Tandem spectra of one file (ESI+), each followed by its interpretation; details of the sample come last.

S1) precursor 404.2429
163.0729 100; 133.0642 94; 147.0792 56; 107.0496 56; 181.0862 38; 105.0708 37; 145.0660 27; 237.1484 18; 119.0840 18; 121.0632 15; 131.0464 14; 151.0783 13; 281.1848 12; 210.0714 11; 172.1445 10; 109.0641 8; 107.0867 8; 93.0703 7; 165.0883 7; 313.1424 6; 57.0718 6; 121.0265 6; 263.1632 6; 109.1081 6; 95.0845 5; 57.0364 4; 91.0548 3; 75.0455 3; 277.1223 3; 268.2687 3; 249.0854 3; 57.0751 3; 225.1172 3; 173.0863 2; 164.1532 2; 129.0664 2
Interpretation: Composition C23H34NO5+; not identified further. tR 541 s.
Structure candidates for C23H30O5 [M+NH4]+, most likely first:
- 0.12 CCCCOCC(O)COc1ccc(Cc2ccc(OCC3CO3)cc2)cc1 (in silico)
- 0.88 other
Peak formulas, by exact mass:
- 263.1632 C16H23O3+
- 237.1484 C14H21O3+
- 181.0862 C10H13O3+
- 147.0792 C10H11O+
- 145.0660 C10H9O+
- 133.0642 C9H9O+
- 109.0641 C7H9O+
- 107.0867 C8H11+
- 107.0496 C7H7O+
- 105.0708 C8H9+
- 95.0845 C7H11+
- 93.0703 C7H9+

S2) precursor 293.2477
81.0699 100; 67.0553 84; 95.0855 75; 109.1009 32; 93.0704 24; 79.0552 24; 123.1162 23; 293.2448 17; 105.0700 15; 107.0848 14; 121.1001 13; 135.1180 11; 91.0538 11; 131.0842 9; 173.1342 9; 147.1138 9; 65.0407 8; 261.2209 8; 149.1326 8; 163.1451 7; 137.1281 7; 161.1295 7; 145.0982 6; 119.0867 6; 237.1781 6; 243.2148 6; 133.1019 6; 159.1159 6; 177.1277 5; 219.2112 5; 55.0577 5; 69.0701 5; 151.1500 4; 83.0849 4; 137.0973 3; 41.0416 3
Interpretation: A weak lead: FA 18:3 methyl ester, C19H32O2, [M+H]+. tR 541 s.
Peak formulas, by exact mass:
- 293.2448 C19H33O2+ precursor
- 261.2209 C18H29O+ loss of CH4O
- 219.2112 C16H27+ loss of C3H6O2
- 177.1277 C12H17O+
- 159.1159 C12H15+
- 149.1326 C11H17+
- 135.1180 C10H15+
- 133.1019 C10H13+
- 123.1162 C9H15+
- 121.1001 C9H13+
- 119.0867 C9H11+
- 109.1009 C8H13+
- 107.0848 C8H11+
- 105.0700 C8H9+
- 95.0855 C7H11+
- 93.0704 C7H9+
- 91.0538 C7H7+
- 81.0699 C6H9+
- 79.0552 C6H7+
- 69.0701 C5H9+
- 67.0553 C5H7+

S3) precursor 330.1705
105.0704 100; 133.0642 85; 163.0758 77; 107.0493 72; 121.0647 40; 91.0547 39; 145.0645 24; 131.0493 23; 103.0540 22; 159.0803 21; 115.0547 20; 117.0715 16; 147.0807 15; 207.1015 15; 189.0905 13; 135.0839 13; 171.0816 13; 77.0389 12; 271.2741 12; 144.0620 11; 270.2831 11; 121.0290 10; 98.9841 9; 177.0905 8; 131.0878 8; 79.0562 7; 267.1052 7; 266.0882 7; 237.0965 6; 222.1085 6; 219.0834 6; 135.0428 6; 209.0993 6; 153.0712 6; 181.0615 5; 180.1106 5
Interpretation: Tentatively c1cc(OCC2CO2)ccc1Cc1ccc(OCC2CO2)cc1 or a related isomer (C19H20O4, [M+NH4]+). Class: Benzene and substituted derivatives. tR 541 s.
Structure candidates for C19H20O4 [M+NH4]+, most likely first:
- 0.30 c1cc(OCC2CO2)ccc1Cc1ccc(OCC2CO2)cc1
- 0.12 c1ccc(OCC2CO2)c(Cc2ccccc2OCC2CO2)c1
- 0.07 c1ccc(OCC2CO2)c(Cc2ccc(OCC3CO3)cc2)c1
- 0.51 other
Peak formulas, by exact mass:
- 207.1015 C12H15O3+
- 189.0905 C12H13O2+
- 177.0905 C11H13O2+
- 171.0816 C12H11O+
- 163.0758 C10H11O2+
- 159.0803 C11H11O+
- 147.0807 C10H11O+
- 145.0645 C10H9O+
- 135.0428 C8H7O2+
- 133.0642 C9H9O+
- 131.0493 C9H7O+
- 121.0647 C8H9O+
- 121.0290 C7H5O2+
- 115.0547 C9H7+
- 107.0493 C7H7O+
- 105.0704 C8H9+
- 103.0540 C8H7+
- 91.0547 C7H7+
- 77.0389 C6H5+

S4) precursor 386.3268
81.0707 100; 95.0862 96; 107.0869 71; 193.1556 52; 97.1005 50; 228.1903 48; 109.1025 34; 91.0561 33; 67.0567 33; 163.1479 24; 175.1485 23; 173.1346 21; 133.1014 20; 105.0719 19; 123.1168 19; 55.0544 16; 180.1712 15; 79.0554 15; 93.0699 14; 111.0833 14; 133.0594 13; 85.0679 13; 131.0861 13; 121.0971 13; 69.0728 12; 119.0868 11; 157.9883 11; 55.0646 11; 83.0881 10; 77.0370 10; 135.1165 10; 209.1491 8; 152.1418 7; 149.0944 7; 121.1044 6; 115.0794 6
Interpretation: Ion formula probably C22H44NO4+. tR 540 s.

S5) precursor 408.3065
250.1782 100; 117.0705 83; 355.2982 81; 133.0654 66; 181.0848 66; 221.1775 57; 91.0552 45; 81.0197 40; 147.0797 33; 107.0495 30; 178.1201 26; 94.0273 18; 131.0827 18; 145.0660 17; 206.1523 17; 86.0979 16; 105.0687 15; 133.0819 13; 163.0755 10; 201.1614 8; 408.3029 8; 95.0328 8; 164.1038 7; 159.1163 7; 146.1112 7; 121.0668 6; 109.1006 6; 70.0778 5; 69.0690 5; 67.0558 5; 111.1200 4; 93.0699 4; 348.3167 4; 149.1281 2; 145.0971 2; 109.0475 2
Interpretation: Likely formula C22H43NO4 ([M+Na]+, ion C22H43NNaO4+). Another ion of the same compound would help confirm this. tR 540 s.
Peak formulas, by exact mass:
- 250.1782 C13H25NNaO2+
- 221.1775 C14H23NO+•
- 206.1523 C11H21NNaO+
- 178.1201 C9H17NNaO+
- 164.1038 C8H15NNaO+
- 163.0755 C10H11O2+
- 159.1163 C12H15+
- 147.0797 C10H11O+
- 145.0660 C10H9O+
- 133.0654 C9H9O+
- 117.0705 C9H9+
- 109.1006 C8H13+
- 107.0495 C7H7O+
- 94.0273 C3H5NNaO+
- 91.0552 C7H7+
- 69.0690 C5H9+

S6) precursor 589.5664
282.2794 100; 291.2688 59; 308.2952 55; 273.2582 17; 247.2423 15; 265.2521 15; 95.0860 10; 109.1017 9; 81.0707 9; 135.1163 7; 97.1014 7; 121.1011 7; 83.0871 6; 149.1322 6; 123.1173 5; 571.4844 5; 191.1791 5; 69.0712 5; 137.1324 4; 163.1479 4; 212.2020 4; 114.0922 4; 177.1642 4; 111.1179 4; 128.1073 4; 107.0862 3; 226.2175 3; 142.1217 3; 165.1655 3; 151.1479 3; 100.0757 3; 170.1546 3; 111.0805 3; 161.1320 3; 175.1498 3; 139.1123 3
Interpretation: Likely formula C38H72N2O2 ([M+H]+, ion C38H73N2O2+). tR 538 s.
Peak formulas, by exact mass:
- 308.2952 C20H38NO+
- 291.2688 C20H35O+
- 282.2794 C18H36NO+
- 273.2582 C20H33+
- 265.2521 C18H33O+
- 247.2423 C18H31+
- 212.2020 C13H26NO+
- 191.1791 C14H23+
- 163.1479 C12H19+
- 149.1322 C11H17+
- 137.1324 C10H17+
- 135.1163 C10H15+
- 123.1173 C9H15+
- 121.1011 C9H13+
- 109.1017 C8H13+
- 97.1014 C7H13+
- 95.0860 C7H11+
- 81.0707 C6H9+

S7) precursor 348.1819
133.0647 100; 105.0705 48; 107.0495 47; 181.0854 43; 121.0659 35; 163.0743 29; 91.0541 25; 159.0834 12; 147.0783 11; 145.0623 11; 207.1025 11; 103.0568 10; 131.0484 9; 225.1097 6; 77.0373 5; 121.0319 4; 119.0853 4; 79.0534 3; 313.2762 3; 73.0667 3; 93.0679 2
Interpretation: Likely formula C19H22O5 ([M+NH4]+, ion C19H26NO5+). tR 539 s.
Structure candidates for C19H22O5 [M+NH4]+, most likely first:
- 0.13 OCC(O)COc1ccc(Cc2ccc(OCC3CO3)cc2)cc1
- 0.06 OCC(O)COc1ccccc1Cc1ccccc1OCC1CO1
- 0.05 OCC(O)COc1ccccc1Cc1ccc(OCC2CO2)cc1
- 0.76 other
Peak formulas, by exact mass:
- 207.1025 C12H15O3+
- 181.0854 C10H13O3+
- 163.0743 C10H11O2+
- 133.0647 C9H9O+
- 131.0484 C9H7O+
- 121.0659 C8H9O+
- 119.0853 C9H11+
- 107.0495 C7H7O+
- 105.0705 C8H9+
- 91.0541 C7H7+

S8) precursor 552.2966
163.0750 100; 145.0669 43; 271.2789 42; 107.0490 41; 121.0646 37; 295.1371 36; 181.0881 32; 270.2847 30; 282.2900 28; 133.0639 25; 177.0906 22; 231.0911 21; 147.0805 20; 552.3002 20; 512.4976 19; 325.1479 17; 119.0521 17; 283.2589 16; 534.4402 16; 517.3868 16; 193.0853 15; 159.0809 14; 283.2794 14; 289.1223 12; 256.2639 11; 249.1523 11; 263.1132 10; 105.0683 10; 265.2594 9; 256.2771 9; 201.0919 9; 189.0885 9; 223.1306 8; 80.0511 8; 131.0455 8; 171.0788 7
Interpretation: Ion formula probably C32H42NO7+. This scan alone may not settle the call. tR 539 s.
Peak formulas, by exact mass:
- 552.3002 C32H42NO7+ precursor
- 295.1371 C22H17N+•
- 289.1223 C20H17O2+
- 263.1132 C11H19O7+
- 256.2639 C16H34NO+
- 249.1523 C18H19N+•
- 201.0919 C13H13O2+
- 193.0853 C11H13O3+
- 181.0881 C13H11N+•
- 177.0906 C11H13O2+
- 163.0750 C10H11O2+
- 159.0809 C11H11O+
- 147.0805 C10H11O+
- 133.0639 C9H9O+
- 121.0646 C8H9O+
- 107.0490 C7H7O+

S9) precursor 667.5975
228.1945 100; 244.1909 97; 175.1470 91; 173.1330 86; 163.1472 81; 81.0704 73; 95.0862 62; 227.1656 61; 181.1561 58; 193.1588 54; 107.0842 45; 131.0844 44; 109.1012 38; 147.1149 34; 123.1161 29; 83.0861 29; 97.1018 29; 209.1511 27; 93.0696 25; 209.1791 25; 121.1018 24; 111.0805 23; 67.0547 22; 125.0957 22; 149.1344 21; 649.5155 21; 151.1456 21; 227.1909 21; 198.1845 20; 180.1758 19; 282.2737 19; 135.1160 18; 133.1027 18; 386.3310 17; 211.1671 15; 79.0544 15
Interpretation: Low-mass fragments fit 173.1330 C13H17+, 121.1018 C9H13+, 109.1012 C8H13+, 97.1018 C7H13+, 95.0862 C7H11+, 93.0696 C7H9+, 83.0861 C6H11+, 81.0704 C6H9+, 79.0544 C6H7+, 67.0547 C5H7+. No formula scored well. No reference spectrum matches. tR 540 s.

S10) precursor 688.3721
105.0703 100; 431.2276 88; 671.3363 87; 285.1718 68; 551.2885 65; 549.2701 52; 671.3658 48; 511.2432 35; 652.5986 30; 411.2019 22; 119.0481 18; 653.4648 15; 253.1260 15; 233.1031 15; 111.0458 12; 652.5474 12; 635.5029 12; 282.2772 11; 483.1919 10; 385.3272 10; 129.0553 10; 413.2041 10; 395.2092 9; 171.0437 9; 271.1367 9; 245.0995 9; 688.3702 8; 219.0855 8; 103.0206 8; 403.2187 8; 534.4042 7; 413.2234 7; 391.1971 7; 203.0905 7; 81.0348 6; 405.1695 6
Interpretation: Low-mass fragments fit 129.0553 C6H9O3+, 105.0703 C8H9+. No formula scored well. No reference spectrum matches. tR 541 s.

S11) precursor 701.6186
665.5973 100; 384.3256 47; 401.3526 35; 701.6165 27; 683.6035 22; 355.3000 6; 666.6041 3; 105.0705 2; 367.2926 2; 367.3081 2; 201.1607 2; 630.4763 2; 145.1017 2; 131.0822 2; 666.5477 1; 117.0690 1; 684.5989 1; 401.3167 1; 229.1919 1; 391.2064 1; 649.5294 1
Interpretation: Tentatively CCCCCCC(O)CCCCCCCCCCC(=O)NCc1cccc(CNC(=O)CCCCCCCCCCC(O)CCCCCC)c1 or a related isomer (C44H80N2O4, [M+H]+). Class: Fatty Acyls. tR 537 s.
Structure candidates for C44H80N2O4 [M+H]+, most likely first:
- 0.55 CCCCCCC(O)CCCCCCCCCCC(=O)NCc1cccc(CNC(=O)CCCCCCCCCCC(O)CCCCCC)c1
- 0.05 CCCCCCC(O)CCCCCCCCCCC(=O)NCc1ccc(CNC(=O)CCCCCCCCCCC(O)CCCCCC)cc1
- 0.40 other
Peak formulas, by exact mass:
- 701.6165 C44H81N2O4+ precursor
- 683.6035 C44H79N2O3+ loss of H2O
- 665.5973 C44H77N2O2+ loss of 2 H2O
- 401.3526 C26H45N2O+
- 384.3256 C26H42NO+
- 355.3000 C25H39O+

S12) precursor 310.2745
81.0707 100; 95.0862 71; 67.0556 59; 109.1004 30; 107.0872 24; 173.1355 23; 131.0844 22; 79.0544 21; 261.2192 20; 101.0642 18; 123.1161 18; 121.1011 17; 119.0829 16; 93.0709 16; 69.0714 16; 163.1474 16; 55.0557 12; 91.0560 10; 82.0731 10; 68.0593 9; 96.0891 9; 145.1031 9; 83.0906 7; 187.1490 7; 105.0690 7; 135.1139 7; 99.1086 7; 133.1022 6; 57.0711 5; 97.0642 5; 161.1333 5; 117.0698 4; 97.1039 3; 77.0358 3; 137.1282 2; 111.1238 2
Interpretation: Likely formula C19H32O2 ([M+NH4]+, ion C19H36NO2+). tR 542 s.
Peak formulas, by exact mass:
- 163.1474 C12H19+
- 161.1333 C12H17+
- 133.1022 C10H13+
- 131.0844 C10H11+
- 123.1161 C9H15+
- 121.1011 C9H13+
- 109.1004 C8H13+
- 105.0690 C8H9+
- 97.0642 C6H9O+
- 95.0862 C7H11+
- 93.0709 C7H9+
- 81.0707 C6H9+
- 79.0544 C6H7+
- 57.0711 C4H9+

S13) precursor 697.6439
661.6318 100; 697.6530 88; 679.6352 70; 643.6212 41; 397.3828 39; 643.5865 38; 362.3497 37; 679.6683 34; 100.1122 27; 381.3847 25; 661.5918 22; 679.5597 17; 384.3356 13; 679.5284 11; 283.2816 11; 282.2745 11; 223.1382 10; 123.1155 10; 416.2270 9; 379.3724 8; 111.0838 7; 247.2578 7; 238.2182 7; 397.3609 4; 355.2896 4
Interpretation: Mass differences fit H2O to 679.6352. Low-mass fragments fit 100.1122 C6H14N+. No formula scored well. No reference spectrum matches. tR 537 s.

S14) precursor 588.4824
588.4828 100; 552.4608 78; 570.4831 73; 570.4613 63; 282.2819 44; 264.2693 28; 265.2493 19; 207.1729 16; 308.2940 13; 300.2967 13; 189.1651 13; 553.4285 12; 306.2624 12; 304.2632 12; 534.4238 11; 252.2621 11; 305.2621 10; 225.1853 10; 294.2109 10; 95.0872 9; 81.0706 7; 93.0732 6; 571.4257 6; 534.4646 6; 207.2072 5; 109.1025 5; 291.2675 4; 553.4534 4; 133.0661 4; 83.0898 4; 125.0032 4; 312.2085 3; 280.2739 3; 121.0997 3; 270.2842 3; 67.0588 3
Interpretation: Composition C33H66NO7+; not identified further. This scan alone may not settle the call. tR 539 s.

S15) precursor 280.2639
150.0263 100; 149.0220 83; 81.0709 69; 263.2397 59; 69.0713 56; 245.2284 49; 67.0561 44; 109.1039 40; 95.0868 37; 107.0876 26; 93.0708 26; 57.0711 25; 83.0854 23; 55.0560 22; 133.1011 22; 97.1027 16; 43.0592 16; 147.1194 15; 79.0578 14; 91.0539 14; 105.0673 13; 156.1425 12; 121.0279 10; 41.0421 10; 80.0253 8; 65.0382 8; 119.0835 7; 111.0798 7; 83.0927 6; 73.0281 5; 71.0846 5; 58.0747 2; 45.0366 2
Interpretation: Composition C18H34NO+; not identified further. This scan alone may not settle the call. tR 540 s.

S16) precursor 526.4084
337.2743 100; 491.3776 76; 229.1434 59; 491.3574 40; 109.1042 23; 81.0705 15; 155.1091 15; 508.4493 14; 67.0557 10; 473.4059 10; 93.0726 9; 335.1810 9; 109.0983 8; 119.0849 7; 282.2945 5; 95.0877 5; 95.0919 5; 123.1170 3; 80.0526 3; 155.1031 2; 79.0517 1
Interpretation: Ion formula probably C30H56NO6+. tR 538 s.
Peak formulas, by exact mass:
- 337.2743 C21H37O3+
- 229.1434 C12H21O4+
- 119.0849 C9H11+
- 81.0705 C6H9+

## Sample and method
Source given for the study: unidentified soil organisms
MS platform: TripleTOF 5600
Sample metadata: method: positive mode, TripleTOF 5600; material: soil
Study: Nitrogen deposition soil samples
